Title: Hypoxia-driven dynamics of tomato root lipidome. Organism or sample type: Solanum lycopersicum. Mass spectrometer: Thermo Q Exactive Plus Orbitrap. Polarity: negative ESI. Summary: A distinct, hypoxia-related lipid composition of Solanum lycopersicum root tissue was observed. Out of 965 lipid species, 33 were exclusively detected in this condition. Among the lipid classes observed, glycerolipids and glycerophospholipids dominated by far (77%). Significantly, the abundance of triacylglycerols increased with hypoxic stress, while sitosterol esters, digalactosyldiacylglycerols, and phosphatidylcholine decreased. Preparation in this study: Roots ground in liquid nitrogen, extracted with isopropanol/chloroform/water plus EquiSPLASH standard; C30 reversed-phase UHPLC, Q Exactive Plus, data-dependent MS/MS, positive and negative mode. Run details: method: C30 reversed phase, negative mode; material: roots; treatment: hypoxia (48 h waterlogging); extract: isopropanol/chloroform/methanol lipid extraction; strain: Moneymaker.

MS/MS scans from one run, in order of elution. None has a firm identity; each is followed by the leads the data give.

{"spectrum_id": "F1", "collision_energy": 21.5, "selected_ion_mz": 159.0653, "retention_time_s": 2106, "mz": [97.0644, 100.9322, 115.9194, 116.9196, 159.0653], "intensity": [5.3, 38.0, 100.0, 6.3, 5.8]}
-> Likely inorganic or metal-containing ion. The spectrum may be mixed.

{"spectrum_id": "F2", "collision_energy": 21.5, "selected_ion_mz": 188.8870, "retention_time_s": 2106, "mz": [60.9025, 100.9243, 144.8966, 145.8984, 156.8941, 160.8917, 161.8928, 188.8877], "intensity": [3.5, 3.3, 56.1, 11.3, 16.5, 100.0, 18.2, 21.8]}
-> Likely inorganic or metal-containing ion.

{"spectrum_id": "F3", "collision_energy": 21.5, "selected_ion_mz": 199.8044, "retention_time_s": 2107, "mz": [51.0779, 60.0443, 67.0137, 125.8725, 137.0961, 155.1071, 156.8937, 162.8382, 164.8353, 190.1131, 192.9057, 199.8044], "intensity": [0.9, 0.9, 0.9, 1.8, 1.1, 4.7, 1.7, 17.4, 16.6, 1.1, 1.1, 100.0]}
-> Likely inorganic or metal-containing ion.

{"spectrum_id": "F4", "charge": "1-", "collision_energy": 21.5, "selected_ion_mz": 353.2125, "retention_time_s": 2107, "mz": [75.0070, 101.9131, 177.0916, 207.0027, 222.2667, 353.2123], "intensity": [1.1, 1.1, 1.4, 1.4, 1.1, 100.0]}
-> Ion formula probably C23H29O3-.

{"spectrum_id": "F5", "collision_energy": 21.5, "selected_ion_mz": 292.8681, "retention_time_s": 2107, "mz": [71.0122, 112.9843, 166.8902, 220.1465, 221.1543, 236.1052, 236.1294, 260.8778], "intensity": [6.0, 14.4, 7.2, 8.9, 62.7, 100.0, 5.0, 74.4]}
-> Likely inorganic or metal-containing ion. This scan alone may not settle the call. The spectrum may be mixed.

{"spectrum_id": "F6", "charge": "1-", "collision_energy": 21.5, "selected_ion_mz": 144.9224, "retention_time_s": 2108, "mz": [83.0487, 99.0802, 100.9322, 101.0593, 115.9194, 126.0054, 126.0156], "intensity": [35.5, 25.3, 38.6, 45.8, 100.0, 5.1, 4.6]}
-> Likely inorganic or metal-containing ion.

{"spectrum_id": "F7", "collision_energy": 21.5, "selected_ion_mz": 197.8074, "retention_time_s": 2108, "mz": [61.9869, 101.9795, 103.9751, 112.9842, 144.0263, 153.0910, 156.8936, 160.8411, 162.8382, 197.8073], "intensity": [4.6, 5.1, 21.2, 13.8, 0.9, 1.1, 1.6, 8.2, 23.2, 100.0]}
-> Likely inorganic or metal-containing ion.

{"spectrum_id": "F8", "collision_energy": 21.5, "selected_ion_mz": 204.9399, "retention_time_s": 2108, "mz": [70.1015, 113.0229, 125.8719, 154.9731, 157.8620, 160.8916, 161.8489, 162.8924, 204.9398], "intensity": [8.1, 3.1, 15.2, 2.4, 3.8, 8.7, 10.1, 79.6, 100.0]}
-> Likely inorganic or metal-containing ion.

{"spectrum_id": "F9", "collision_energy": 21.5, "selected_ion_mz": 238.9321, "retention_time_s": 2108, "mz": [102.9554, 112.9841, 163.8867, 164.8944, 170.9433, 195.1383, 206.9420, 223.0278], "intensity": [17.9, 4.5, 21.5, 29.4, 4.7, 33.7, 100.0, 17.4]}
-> Likely inorganic or metal-containing ion.

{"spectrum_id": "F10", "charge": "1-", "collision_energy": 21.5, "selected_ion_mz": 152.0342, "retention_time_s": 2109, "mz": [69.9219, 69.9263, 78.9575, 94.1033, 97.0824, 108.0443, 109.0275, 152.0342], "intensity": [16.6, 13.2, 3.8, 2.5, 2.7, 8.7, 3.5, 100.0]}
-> Precursor loses HNCO to 109.0275, CO2 to 108.0443.

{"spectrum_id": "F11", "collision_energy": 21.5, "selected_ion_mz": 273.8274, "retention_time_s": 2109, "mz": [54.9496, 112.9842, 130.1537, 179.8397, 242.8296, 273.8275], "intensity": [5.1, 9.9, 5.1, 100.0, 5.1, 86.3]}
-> Likely inorganic or metal-containing ion.

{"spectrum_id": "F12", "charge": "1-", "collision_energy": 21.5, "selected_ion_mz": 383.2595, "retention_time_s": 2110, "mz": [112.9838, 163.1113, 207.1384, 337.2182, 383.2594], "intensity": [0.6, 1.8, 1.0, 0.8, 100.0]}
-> Assigned ions: 337.2182 C23H29O2-, 207.1384 C13H19O2-. Likely formula C25H36O3 ([M-H]-, ion C25H35O3-).

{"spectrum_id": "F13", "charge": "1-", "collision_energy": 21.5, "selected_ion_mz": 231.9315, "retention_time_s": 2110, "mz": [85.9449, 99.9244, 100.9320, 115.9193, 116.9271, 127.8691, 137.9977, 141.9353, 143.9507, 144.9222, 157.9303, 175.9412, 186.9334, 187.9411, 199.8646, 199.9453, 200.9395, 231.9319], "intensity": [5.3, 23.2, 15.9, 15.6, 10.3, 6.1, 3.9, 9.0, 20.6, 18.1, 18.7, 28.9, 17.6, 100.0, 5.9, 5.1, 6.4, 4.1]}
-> Likely inorganic or metal-containing ion.

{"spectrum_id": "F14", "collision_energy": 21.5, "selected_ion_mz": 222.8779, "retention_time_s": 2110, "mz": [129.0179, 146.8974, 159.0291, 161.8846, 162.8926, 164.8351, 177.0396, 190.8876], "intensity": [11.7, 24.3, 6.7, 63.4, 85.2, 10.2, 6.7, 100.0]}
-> Likely inorganic or metal-containing ion.

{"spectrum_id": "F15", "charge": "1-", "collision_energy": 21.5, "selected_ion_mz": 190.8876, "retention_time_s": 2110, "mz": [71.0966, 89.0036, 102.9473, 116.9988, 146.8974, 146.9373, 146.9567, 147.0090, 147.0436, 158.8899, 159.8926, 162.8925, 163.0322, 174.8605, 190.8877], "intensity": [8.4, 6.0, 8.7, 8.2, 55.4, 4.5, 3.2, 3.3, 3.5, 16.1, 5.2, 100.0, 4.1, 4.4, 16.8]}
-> Likely inorganic or metal-containing ion.

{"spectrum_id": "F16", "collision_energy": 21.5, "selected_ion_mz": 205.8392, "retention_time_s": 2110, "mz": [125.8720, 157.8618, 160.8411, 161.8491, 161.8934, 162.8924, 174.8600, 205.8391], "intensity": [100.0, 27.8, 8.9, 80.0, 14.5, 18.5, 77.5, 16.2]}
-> Likely inorganic or metal-containing ion.

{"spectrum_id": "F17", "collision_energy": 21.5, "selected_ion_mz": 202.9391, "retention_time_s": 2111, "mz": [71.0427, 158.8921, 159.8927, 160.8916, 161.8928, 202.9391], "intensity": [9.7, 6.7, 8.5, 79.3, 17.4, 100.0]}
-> Likely inorganic or metal-containing ion.

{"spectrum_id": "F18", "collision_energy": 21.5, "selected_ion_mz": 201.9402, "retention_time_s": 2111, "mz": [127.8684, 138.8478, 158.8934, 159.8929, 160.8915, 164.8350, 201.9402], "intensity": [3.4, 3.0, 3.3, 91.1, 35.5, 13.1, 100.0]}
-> Likely inorganic or metal-containing ion.

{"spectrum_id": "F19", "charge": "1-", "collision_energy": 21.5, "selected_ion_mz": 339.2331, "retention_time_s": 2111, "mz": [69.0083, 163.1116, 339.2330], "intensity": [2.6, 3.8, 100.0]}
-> [M-H]- of C23H32O2, probably 2,2`-Methylenebis(6-tert-butyl-p-cresol), Cc1cc(Cc2cc(C)cc(C(C)(C)C)c2O)c(O)c(C(C)(C)C)c1.
